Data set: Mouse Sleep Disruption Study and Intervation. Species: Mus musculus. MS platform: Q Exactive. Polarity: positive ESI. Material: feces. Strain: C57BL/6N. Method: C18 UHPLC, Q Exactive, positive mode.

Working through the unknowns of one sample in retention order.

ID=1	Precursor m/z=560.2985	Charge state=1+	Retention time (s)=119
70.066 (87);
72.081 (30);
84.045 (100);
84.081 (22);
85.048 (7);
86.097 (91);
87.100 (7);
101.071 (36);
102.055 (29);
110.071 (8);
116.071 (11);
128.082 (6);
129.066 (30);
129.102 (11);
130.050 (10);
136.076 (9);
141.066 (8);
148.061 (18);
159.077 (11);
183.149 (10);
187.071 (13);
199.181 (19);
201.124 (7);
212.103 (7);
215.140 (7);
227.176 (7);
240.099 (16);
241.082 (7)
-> By mass alone: 141.066 C6H9N2O2+, 130.050 C5H8NO3+, 116.071 C5H10NO2+, 102.055 C4H8NO2+, 101.071 C4H9N2O+, 86.097 C5H12N+, 84.081 C5H10N+, 84.045 C4H6NO+, 72.081 C4H10N+, 70.066 C4H8N+. Formula: undetermined. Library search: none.

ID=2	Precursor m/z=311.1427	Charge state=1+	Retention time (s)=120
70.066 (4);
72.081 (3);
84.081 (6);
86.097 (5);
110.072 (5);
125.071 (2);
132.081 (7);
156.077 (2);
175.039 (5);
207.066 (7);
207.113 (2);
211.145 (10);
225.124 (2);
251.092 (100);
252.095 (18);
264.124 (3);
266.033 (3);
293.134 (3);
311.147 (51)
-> By mass alone: 132.081 C9H10N+, 84.081 C5H10N+. Formula: undetermined. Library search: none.

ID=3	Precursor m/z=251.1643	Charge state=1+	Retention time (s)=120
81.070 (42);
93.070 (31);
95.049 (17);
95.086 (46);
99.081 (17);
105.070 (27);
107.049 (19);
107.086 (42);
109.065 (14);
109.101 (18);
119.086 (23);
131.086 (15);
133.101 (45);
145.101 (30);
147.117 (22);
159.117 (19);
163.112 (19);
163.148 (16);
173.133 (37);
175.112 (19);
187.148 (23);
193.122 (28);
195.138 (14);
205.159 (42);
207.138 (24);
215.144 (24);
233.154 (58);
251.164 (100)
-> Likely formula C15H22O3 ([M+H]+, ion C15H23O3+). Confidence 0.85.
Peak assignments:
81.070 = C6H9+
93.070 = C7H9+
95.049 = C6H7O+
95.086 = C7H11+
99.081 = C6H11O+
105.070 = C8H9+
107.049 = C7H7O+
107.086 = C8H11+
109.065 = C7H9O+
109.101 = C8H13+
119.086 = C9H11+
131.086 = C10H11+
145.101 = C11H13+
147.117 = C11H15+
159.117 = C12H15+ (loss of C3H8O3)
163.112 = C11H15O+ (loss of C4H8O2)
163.148 = C12H19+ (loss of C3H4O3)
173.133 = C13H17+ (loss of C2H6O3)
175.112 = C12H15O+ (loss of C3H8O2)
187.148 = C14H19+ (loss of CH2O2 + H2O)
193.122 = C12H17O2+ (loss of C3H6O)
195.138 = C12H19O2+ (loss of C3H4O)
205.159 = C14H21O+ (loss of CH2O2)
207.138 = C13H19O2+ (loss of C2H4O)
215.144 = C15H19O+ (loss of 2 H2O)
233.154 = C15H21O2+ (loss of H2O)
251.164 = C15H23O3+ precursor

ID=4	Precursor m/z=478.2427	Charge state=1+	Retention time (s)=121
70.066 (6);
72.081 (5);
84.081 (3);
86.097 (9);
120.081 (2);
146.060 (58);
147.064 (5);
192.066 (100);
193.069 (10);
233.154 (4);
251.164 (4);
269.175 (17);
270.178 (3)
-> Tentative composition C25H36NO8+. Confidence 0.61.
Peak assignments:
70.066 = C4H8N+
72.081 = C4H10N+
86.097 = C5H12N+
146.060 = C9H8NO+
192.066 = C10H10NO3+
233.154 = C15H21O2+
251.164 = C15H23O3+
269.175 = C15H25O4+

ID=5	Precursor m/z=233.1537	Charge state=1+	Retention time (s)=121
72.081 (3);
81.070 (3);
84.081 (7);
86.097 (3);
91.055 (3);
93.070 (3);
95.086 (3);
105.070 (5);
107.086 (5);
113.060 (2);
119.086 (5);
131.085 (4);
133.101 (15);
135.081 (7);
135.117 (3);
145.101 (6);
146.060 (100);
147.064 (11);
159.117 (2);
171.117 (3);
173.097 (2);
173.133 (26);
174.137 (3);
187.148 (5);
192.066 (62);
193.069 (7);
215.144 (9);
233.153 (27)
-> Composition C15H21O2+; not identified further. Much of the strong signal is not assigned to this ion.

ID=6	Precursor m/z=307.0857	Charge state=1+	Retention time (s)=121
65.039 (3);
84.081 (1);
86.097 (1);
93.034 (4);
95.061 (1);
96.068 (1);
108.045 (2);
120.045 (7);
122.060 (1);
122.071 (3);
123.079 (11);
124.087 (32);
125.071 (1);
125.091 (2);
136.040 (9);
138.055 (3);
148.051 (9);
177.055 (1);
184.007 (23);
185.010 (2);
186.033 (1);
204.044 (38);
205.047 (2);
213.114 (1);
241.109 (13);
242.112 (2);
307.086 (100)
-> Likely Cc1cc(C)nc(NS(=O)(=O)c2ccc(NC=O)cc2)n1 (C13H14N4O3S, [M+H]+). Likely class: Benzene and substituted derivatives. Confidence 0.73.
Structure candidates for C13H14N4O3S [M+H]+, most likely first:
Cc1cc(C)nc(NS(=O)(=O)c2ccc(NC=O)cc2)n1 (0.73)
other (0.27)
Peak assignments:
65.039 = C5H5+
93.034 = C6H5O+
108.045 = C6H6NO+
120.045 = C7H6NO+
122.071 = C6H8N3+
123.079 = C6H9N3+•
124.087 = C6H10N3+
136.040 = C7H6NO2+
138.055 = C7H8NO2+
148.051 = C7H6N3O+
184.007 = C7H6NO3S+
204.044 = C6H10N3O3S+
241.109 = C13H13N4O+ (loss of H2O2S)
307.086 = C13H15N4O3S+ precursor

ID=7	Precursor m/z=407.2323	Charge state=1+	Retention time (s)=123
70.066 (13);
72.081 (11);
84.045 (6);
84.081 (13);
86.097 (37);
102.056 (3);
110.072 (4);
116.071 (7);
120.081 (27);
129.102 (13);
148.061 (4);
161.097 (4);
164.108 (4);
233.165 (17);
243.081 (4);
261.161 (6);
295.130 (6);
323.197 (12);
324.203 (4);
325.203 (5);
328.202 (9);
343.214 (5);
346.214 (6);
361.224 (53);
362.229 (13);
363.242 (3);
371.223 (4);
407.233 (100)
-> By mass alone: 164.108 C10H14NO+, 120.081 C8H10N+, 116.071 C5H10NO2+, 102.056 C4H8NO2+, 86.097 C5H12N+, 84.081 C5H10N+, 84.045 C4H6NO+, 72.081 C4H10N+, 70.066 C4H8N+. Formula: undetermined. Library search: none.

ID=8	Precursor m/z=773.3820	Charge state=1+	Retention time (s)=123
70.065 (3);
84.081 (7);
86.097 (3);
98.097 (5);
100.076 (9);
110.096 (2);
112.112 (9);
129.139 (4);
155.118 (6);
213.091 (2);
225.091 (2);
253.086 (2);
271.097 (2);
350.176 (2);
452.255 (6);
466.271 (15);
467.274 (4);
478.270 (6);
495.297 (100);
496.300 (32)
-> By mass alone: 112.112 C7H14N+, 98.097 C6H12N+, 84.081 C5H10N+. Formula: undetermined. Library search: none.

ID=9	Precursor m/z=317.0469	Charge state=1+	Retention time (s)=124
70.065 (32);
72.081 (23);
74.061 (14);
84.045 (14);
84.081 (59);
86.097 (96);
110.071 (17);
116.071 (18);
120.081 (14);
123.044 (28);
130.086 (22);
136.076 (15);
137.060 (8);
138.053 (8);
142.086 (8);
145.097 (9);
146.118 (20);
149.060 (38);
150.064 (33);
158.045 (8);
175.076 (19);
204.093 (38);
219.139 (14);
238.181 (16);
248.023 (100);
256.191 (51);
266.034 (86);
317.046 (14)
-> By mass alone: 116.071 C5H10NO2+, 86.097 C5H12N+, 84.081 C5H10N+, 84.045 C4H6NO+, 74.061 C3H8NO+, 72.081 C4H10N+, 70.065 C4H8N+. Formula: undetermined. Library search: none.

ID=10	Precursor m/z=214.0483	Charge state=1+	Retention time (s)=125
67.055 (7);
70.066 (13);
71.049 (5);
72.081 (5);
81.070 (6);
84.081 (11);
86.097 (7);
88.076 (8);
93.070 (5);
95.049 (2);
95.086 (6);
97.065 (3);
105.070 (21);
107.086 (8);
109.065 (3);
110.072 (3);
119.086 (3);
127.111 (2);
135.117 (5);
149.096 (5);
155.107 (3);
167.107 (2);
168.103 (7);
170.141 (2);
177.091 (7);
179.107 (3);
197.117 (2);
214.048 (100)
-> Likely formula C10H9NO3 ([M+Na]+, ion C10H9NNaO3+).

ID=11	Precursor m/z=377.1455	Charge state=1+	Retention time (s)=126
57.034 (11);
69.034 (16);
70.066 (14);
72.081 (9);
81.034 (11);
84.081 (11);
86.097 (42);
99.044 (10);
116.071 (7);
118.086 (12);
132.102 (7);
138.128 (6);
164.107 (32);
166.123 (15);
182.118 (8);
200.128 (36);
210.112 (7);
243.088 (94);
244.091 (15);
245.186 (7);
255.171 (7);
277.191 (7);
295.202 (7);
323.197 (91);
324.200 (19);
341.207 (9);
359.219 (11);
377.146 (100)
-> Likely Riboflavin, Cc1cc2nc3c(=O)[nH]c(=O)nc-3n(CC(O)C(O)C(O)CO)c2cc1C (C17H20N4O6, [M+H]+). Confidence 0.79.
Structure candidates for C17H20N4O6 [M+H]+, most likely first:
Riboflavin, Cc1cc2nc3c(=O)[nH]c(=O)nc-3n(CC(O)C(O)C(O)CO)c2cc1C (0.79)
Cc1cc2nc3[nH]c(=O)n(CC(O)C(O)C(O)CO)c(=O)c3nc2cc1C (0.04)
other (0.17)
Peak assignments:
57.034 = C3H5O+
69.034 = C4H5O+
70.066 = C4H8N+
72.081 = C4H10N+
81.034 = C5H5O+
84.081 = C5H10N+
86.097 = C5H12N+
99.044 = C5H7O2+
116.071 = C5H10NO2+
118.086 = C5H12NO2+
132.102 = C6H14NO2+
138.128 = C9H16N+
164.107 = C10H14NO+
166.123 = C10H16NO+
182.118 = C10H16NO2+
210.112 = C11H16NO3+
377.146 = C17H21N4O6+ precursor

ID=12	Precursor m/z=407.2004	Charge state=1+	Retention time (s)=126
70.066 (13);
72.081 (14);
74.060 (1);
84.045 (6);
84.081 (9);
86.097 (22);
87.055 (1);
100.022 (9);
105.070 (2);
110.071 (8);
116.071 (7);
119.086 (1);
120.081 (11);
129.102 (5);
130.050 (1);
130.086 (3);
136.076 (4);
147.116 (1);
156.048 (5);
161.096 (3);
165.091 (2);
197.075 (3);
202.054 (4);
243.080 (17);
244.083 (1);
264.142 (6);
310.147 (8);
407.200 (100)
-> By mass alone: 130.050 C5H8NO3+, 120.081 C8H10N+, 119.086 C9H11+, 116.071 C5H10NO2+, 105.070 C8H9+, 87.055 C3H7N2O+, 86.097 C5H12N+, 84.081 C5H10N+, 84.045 C4H6NO+, 74.060 C3H8NO+, 72.081 C4H10N+, 70.066 C4H8N+. Formula candidates: C21H31N2O4S+ (score 0.27, explains 95%). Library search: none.

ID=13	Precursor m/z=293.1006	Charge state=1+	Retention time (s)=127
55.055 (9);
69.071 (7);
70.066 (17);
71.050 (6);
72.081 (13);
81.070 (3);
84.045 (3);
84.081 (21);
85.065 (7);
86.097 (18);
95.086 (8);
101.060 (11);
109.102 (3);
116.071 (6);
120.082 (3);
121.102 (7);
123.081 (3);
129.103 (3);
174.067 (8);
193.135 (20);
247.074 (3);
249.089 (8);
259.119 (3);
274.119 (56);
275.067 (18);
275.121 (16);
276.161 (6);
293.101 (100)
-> By mass alone: 120.082 C8H10N+, 116.071 C5H10NO2+, 109.102 C8H13+, 95.086 C7H11+, 86.097 C5H12N+, 84.081 C5H10N+, 84.045 C4H6NO+, 81.070 C6H9+, 72.081 C4H10N+, 71.050 C4H7O+, 70.066 C4H8N+, 69.071 C5H9+, 55.055 C4H7+. Formula: undetermined. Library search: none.

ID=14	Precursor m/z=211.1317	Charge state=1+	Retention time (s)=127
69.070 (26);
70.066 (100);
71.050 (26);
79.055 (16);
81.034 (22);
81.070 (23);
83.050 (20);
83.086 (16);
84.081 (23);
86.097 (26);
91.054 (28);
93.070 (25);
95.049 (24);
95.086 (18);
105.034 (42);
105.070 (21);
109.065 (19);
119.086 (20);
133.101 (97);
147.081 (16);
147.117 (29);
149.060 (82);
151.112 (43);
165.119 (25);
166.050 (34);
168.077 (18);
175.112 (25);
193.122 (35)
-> Mass differences fit H2O to 193.122. By mass alone: 147.117 C11H15+, 119.086 C9H11+, 105.070 C8H9+, 95.086 C7H11+, 93.070 C7H9+, 91.054 C7H7+, 86.097 C5H12N+, 83.086 C6H11+, 81.070 C6H9+, 79.055 C6H7+, 69.070 C5H9+. Formula: undetermined. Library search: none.

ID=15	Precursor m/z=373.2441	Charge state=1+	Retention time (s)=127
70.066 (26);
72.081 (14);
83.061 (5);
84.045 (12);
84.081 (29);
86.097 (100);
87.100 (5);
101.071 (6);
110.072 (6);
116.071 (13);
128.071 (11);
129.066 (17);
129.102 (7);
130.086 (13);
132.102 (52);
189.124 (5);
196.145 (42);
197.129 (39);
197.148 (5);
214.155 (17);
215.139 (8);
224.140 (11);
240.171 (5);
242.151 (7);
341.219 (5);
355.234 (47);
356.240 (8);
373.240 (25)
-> [M+H]+ of C17H32N4O5; a weak lead is Gln-Leu-Ile, CCC(C)C(NC(=O)C(CC(C)C)NC(=O)C(N)CCC(N)=O)C(=O)O or something close to it. Confidence 0.52.
Structure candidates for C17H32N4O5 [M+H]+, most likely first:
Gln-Ile-Leu, CCC(C)C(NC(=O)C(N)CCC(N)=O)C(=O)NC(CC(C)C)C(=O)O (0.08)
Gln-Leu-Ile, CCC(C)C(NC(=O)C(CC(C)C)NC(=O)C(N)CCC(N)=O)C(=O)O (0.05)
Gln-Leu-Leu, CC(C)CC(NC(=O)C(CC(C)C)NC(=O)C(N)CCC(N)=O)C(=O)O (0.05)
other (0.82)
Peak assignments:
70.066 = C4H8N+
72.081 = C4H10N+
83.061 = C4H7N2+
84.045 = C4H6NO+
84.081 = C5H10N+
86.097 = C5H12N+
101.071 = C4H9N2O+
110.072 = C5H8N3+
116.071 = C5H10NO2+
128.071 = C6H10NO2+
129.066 = C5H9N2O2+
129.102 = C6H13N2O+
130.086 = C6H12NO2+
132.102 = C6H14NO2+
189.124 = C8H17N2O3+
196.145 = C10H18N3O+
197.129 = C10H17N2O2+
214.155 = C10H20N3O2+
215.139 = C10H19N2O3+
224.140 = C11H18N3O2+
240.171 = C12H22N3O2+
242.151 = C11H20N3O3+
341.219 = C16H29N4O4+ (loss of CH4O)
355.234 = C17H31N4O4+ (loss of H2O)

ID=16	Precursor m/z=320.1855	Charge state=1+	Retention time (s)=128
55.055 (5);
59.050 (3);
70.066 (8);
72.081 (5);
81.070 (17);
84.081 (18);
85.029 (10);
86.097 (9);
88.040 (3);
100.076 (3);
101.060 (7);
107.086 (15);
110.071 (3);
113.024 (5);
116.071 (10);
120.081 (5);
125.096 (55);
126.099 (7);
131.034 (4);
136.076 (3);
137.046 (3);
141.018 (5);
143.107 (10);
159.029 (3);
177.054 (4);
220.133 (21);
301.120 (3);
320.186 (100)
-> Tentative composition C18H26NO4+. Confidence 0.64.
Peak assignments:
55.055 = C4H7+
59.050 = C3H7O+
70.066 = C4H8N+
72.081 = C4H10N+
81.070 = C6H9+
84.081 = C5H10N+
85.029 = C4H5O2+
86.097 = C5H12N+
88.040 = C3H6NO2+
100.076 = C5H10NO+
101.060 = C5H9O2+
107.086 = C8H11+
113.024 = C5H5O3+
116.071 = C5H10NO2+
120.081 = C8H10N+
125.096 = C8H13O+
131.034 = C5H7O4+
136.076 = C8H10NO+
141.018 = C6H5O4+
143.107 = C8H15O2+
177.054 = C10H9O3+
220.133 = C13H18NO2+
320.186 = C18H26NO4+ precursor

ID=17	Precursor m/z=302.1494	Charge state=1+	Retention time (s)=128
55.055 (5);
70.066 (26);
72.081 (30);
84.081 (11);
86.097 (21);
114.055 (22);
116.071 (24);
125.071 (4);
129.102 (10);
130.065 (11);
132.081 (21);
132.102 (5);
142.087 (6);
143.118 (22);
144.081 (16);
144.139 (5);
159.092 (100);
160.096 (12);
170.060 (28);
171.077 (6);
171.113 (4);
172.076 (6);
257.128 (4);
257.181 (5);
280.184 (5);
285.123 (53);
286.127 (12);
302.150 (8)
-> [M+H]+ of C16H19N3O3; probably trp-pro, NC(Cc1c[nH]c2ccccc12)C(=O)N1CCCC1C(=O)O or a near isomer. Confidence 0.78.
Structure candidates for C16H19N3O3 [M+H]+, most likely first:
trp-pro, NC(Cc1c[nH]c2ccccc12)C(=O)N1CCCC1C(=O)O (0.78)
other (0.22)
Peak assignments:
55.055 = C4H7+
70.066 = C4H8N+
72.081 = C4H10N+
84.081 = C5H10N+
86.097 = C5H12N+
114.055 = C5H8NO2+
116.071 = C5H10NO2+
125.071 = C6H9N2O+
129.102 = C6H13N2O+
130.065 = C9H8N+
132.081 = C9H10N+
132.102 = C6H14NO2+
142.087 = C7H12NO2+
143.118 = C7H15N2O+
144.081 = C10H10N+
159.092 = C10H11N2+
170.060 = C11H8NO+
171.077 = C7H11N2O3+
171.113 = C8H15N2O2+
172.076 = C11H10NO+
257.128 = C15H17N2O2+ (loss of CH3NO)
285.123 = C16H17N2O3+ (loss of NH3)
302.150 = C16H20N3O3+ precursor

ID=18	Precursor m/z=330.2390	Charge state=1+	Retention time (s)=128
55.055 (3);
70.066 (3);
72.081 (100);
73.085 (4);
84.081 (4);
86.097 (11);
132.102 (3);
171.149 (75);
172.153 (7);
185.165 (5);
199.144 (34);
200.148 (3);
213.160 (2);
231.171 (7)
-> Likely formula C16H31N3O4 ([M+H]+, ion C16H32N3O4+). Confidence 0.99.
Structure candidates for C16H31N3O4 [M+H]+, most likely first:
Val-Val-Leu, CC(C)CC(NC(=O)C(NC(=O)C(N)C(C)C)C(C)C)C(=O)O (0.29)
Val-Val-Ile, CCC(C)C(NC(=O)C(NC(=O)C(N)C(C)C)C(C)C)C(=O)O (0.18)
other (0.53)
Peak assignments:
72.081 = C4H10N+
86.097 = C5H12N+
171.149 = C9H19N2O+
185.165 = C10H21N2O+
199.144 = C10H19N2O2+
231.171 = C11H23N2O3+ (loss of C5H9NO)

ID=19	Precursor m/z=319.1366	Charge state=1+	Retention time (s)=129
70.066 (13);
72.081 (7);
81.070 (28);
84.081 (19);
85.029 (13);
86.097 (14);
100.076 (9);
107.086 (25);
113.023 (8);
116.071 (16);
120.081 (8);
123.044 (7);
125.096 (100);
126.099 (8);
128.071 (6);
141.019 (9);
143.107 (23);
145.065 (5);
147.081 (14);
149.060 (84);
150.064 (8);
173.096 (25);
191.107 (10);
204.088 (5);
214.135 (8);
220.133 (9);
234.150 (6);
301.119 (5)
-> By mass alone: 120.081 C8H10N+, 116.071 C5H10NO2+, 113.023 C5H5O3+, 107.086 C8H11+, 86.097 C5H12N+, 85.029 C4H5O2+, 84.081 C5H10N+, 81.070 C6H9+, 72.081 C4H10N+, 70.066 C4H8N+. Formula: undetermined. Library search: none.
